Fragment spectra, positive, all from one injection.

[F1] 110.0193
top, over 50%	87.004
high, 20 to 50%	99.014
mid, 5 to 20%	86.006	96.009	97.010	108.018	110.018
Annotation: Likely magnesium adduct ion: MgC2H7O2Na+. A better scan would help confirm this. It comes off at 3.3 min.

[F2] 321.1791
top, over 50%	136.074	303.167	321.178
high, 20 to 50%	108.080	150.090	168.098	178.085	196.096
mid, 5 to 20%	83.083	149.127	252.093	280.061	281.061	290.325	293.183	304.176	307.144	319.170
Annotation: Ion C17H25N2O4+, likely [M+H]+ of C17H24N2O4; structure open. A better scan would help confirm this. It comes off at 3.8 min.
Peaks:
- 321.178: C17H25N2O4+ (precursor)
- 303.167: C17H23N2O3+ (loss of H2O)
- 293.183: C16H25N2O3+ (loss of CO)
- 196.096: C10H14NO3+ (loss of C7H11NO)
- 178.085: C10H12NO2+ (loss of C7H13NO2)
- 150.090: C9H12NO+ (loss of C8H13NO3)
- 149.127: C6H17N2O2+ (loss of C11H8O2)
- 136.074: C8H10NO+ (loss of C9H15NO3)
- 108.080: C7H10N+

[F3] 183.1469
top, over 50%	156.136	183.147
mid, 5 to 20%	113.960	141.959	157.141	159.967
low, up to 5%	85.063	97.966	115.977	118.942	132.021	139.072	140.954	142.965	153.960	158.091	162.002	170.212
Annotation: Reads as inorganic or metal-containing ion. A better scan would help confirm this. It comes off at 3.5 min.

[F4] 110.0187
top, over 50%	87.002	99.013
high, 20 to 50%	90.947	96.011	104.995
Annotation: Likely magnesium adduct ion: MgC2H7O2Na+. A better scan would help confirm this. It comes off at 3.3 min.

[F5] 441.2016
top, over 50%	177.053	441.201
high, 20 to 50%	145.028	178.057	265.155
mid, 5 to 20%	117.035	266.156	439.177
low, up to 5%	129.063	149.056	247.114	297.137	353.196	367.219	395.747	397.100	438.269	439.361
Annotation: [M+H]+ of C24H28N2O6, probably Diferuloyl putrescine, COc1cc(C=CC(=O)NCCCCNC(=O)C=Cc2ccc(O)c(OC)c2)ccc1O. Likely class: Cinnamic acids and derivatives. It comes off at 3.9 min.
Candidates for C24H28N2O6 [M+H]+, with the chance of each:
- Diferuloyl putrescine, COc1cc(C=CC(=O)NCCCCNC(=O)C=Cc2ccc(O)c(OC)c2)ccc1O: 88%
- not listed: 12%
Peaks:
- 441.201: C24H29N2O6+ (precursor)
- 297.137: C21H17N2+ (loss of C3H12O6)
- 265.155: C14H21N2O3+ (piece *NCCCCNC(=O)C=Cc1ccc(O)c(OC)c1)
- 177.053: C10H9O3+ feruloyl acylium
- 149.056: C4H9N2O4+
- 145.028: C9H5O2+
- 117.035: C8H5O+

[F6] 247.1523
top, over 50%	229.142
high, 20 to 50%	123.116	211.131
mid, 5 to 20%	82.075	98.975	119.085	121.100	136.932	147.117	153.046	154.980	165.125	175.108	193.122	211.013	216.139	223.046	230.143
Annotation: Tentative composition C12H23O5+. A better scan would help confirm this. It comes off at 3.4 min.
Peaks:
- 229.142: C12H21O4+ (loss of H2O)
- 211.131: C12H19O3+ (loss of 2 H2O)
- 193.122: C12H17O2+ (loss of 3 H2O)
- 147.117: C11H15+ (loss of CH8O5)
- 123.116: C9H15+ (loss of C3H8O5)
- 121.100: C9H13+ (loss of C3H10O5)
- 119.085: C9H11+ (loss of C3H12O5)

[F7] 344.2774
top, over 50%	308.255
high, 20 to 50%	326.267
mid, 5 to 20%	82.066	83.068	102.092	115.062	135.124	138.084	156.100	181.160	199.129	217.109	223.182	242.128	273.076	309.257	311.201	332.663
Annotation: The ion is C19H38NO4+. A better scan would help confirm this. It comes off at 4.1 min.

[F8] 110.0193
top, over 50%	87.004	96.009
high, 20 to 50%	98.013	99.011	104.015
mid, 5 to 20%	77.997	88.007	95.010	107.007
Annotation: Likely magnesium adduct ion: MgC2H7O2Na+. It comes off at 3.5 min.

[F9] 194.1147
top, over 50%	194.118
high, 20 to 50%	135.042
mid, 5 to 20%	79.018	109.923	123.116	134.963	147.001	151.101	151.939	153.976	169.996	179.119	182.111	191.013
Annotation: Mass differences fit C3H9N to 135.042. It comes off at 4.1 min.

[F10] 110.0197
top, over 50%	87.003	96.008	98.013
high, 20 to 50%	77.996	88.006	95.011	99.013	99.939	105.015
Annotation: Likely magnesium adduct ion: MgC2H7O2Na+. It comes off at 3.8 min.

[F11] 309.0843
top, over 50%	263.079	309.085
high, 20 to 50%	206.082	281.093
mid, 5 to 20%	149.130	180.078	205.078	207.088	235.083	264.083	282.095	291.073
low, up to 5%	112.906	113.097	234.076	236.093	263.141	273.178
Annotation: [M+H]+ of C17H12N2O4, probably Flazin, O=C(O)c1cc2c([nH]c3ccccc32)c(-c2ccc(CO)o2)n1. Likely class: Harmala alkaloids. It comes off at 3.9 min.
Candidates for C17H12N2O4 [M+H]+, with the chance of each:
- Flazin, O=C(O)c1cc2c([nH]c3ccccc32)c(-c2ccc(CO)o2)n1: 78%
- not listed: 22%
Peaks:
- 309.085: C17H13N2O4+ (precursor)
- 281.093: C16H13N2O3+ (loss of CO)
- 263.079: C16H11N2O2+ (loss of CH2O2)
- 205.078: C14H9N2+ (loss of C3H4O4)

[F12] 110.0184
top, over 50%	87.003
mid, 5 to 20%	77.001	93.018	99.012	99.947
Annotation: Likely magnesium adduct ion: MgC2H7O2Na+. A better scan would help confirm this. It comes off at 3.3 min.

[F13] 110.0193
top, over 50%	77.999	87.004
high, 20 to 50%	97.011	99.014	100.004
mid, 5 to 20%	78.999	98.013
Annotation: Likely magnesium adduct ion: MgC2H7O2Na+. A better scan would help confirm this. It comes off at 3.7 min.

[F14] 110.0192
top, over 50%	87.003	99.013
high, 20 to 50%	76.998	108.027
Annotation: Likely magnesium adduct ion: MgC2H7O2Na+. A better scan would help confirm this. It comes off at 4.0 min.

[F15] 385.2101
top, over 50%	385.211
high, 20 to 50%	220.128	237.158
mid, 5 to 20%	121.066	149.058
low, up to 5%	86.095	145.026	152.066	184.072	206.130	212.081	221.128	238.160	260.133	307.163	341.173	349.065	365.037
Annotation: Tentative composition C22H29N2O4+. A better scan would help confirm this. It comes off at 3.6 min.
Peaks:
- 385.211: C22H29N2O4+ (precursor)
- 341.173: C21H25O4+ (loss of CH4N2)
- 307.163: C16H23N2O4+ (loss of C6H6)
- 237.158: C13H21N2O2+ (loss of C9H8O2)
- 221.128: C12H17N2O2+ (loss of C10H12O2)
- 121.066: C8H9O+
- 86.095: C5H12N+

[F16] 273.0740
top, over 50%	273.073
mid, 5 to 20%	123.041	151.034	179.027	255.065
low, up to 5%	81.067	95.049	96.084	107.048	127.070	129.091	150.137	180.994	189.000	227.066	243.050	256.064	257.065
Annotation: The ion is C15H13O5+. A better scan would help confirm this. It comes off at 4.1 min.

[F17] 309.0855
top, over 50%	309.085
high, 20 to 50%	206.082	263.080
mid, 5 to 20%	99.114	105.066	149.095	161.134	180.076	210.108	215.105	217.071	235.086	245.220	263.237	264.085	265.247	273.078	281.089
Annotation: The ion is C17H13N2O4+. A better scan would help confirm this. It comes off at 3.9 min.

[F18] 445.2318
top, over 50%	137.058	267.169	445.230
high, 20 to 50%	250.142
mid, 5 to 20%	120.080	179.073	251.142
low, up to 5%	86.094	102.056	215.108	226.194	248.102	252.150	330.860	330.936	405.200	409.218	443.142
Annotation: Tentative composition C24H33N2O6+. It comes off at 3.4 min.
Candidates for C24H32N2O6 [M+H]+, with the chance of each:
- JBIR-94, COc1cc(CCC(=O)NCCCCNC(=O)CCc2ccc(O)c(OC)c2)ccc1O: 39%
- not listed: 61%
Peaks:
- 445.230: C24H33N2O6+ (precursor)
- 405.200: C21H29N2O6+ (loss of C3H4)
- 267.169: C14H23N2O3+ (loss of C10H10O3)
- 215.108: C14H15O2+
- 120.080: C8H10N+
- 102.056: C4H8NO2+

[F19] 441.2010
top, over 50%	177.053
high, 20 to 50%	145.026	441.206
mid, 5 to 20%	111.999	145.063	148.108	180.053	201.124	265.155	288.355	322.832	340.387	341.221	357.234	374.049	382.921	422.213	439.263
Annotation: [M+H]+ of C24H28N2O6; probably Diferuloyl putrescine, COc1cc(C=CC(=O)NCCCCNC(=O)C=Cc2ccc(O)c(OC)c2)ccc1O or a near isomer. Likely class: Cinnamic acids and derivatives. It comes off at 4.0 min.
Candidates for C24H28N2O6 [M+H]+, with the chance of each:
- Diferuloyl putrescine, COc1cc(C=CC(=O)NCCCCNC(=O)C=Cc2ccc(O)c(OC)c2)ccc1O: 45%
- COc1ccc(C=CC(=O)NCCCCNC(=O)C=Cc2ccc(OC)c(O)c2)cc1O: 11%
- not listed: 44%
Peaks:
- 441.206: C24H29N2O6+ (precursor)
- 341.221: C21H29N2O2+ (loss of C3O4)
- 265.155: C14H21N2O3+ (loss of C10H8O3)
- 201.124: C9H17N2O3+
- 177.053: C10H9O3+
- 145.063: C10H9O+

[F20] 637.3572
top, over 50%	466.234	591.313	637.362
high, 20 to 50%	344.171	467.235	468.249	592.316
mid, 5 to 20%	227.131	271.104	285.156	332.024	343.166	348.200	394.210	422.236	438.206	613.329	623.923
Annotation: Mass differences fit C2H6O to 591.313. It comes off at 4.2 min.

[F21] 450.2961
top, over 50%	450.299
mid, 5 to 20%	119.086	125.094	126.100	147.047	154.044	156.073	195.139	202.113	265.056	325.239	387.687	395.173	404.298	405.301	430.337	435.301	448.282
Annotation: Tentative composition C24H40N3O5+. This ion alone may not settle the call. It comes off at 4.1 min.

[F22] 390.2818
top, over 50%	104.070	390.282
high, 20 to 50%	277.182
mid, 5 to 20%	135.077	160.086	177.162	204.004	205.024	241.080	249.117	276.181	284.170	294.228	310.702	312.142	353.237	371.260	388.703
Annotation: Small ions: 104.070 C4H10NO2+. It comes off at 4.0 min.

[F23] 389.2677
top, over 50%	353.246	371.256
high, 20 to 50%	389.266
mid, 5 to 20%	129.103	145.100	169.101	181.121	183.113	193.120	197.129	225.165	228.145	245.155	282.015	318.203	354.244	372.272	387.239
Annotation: Ion C24H37O4+, likely [M+H]+ of C24H36O4; structure open. Likely class: Steroids and steroid derivatives. It comes off at 4.2 min.
Candidates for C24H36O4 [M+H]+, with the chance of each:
- 3,12-Diketocholanic acid, CC(CCC(=O)O)C1CCC2C3CCC4CC(=O)CCC4(C)C3CC(=O)C12C: 10%
- not listed: 90%
Peaks:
- 389.266: C24H37O4+ (precursor)
- 371.256: C24H35O3+ (loss of H2O)
- 353.246: C24H33O2+ (loss of 2 H2O)
- 245.155: C16H21O2+ (loss of C8H16O2)
- 225.165: C17H21+ (loss of C7H16O4)
- 193.120: C12H17O2+ (loss of C12H20O2)
- 181.121: C11H17O2+
- 169.101: C13H13+
- 145.100: C11H13+

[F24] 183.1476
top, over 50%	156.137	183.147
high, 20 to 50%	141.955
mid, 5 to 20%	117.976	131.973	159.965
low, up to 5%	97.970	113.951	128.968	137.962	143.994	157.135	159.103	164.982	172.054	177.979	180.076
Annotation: Ion C10H19N2O+, likely [M+H]+ of C10H18N2O; structure open. It comes off at 3.5 min.
Peaks:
- 183.147: C10H19N2O+ (precursor)
- 157.135: C8H17N2O+ (loss of C2H2)
- 156.137: C9H18NO+ (loss of HCN)

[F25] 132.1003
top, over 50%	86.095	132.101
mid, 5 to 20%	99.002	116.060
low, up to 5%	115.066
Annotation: Ion C6H14NO2+, likely [M+H]+ of C6H13NO2; structure open. Likely class: Carboxylic acids and derivatives. A better scan would help confirm this. It comes off at 4.3 min.
Candidates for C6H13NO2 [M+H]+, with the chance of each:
- Leucine, CC(C)CC(N)C(=O)O: 24%
- not listed: 76%
Peaks:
- 132.101: C6H14NO2+ (precursor)
- 86.095: C5H12N+ (loss of CH2O2)

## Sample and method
Organism: Mus musculus
Acquired on: maXis
Extract: ethanol-water (9:1)
Treatment: normal chow diet
Method: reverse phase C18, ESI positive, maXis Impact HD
Genotype: wild type
Health: NASH,lean, adenomas
Strain: C57Bl/6
Antibiotics: none
Material: feces
Time: 11 months
Data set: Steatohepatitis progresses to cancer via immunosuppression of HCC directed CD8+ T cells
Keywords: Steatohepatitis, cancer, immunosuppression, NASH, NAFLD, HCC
